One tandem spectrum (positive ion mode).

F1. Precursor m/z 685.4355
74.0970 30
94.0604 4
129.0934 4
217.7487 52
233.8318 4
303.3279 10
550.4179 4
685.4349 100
Ion formula C42H63NaO4P+; adduct and structure open. This ion alone may not settle the call. RT = 383 s

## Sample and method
The study covers: Botrytis cinerea, Bacillus subtilis
Mass spectrometer: Q Exactive HF
Study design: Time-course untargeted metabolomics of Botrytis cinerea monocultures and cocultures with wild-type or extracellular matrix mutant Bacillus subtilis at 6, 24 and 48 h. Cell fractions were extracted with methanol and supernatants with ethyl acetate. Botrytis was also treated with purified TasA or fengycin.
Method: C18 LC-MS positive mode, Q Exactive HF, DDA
Data set: Botrytis-Bacillus - Interaction
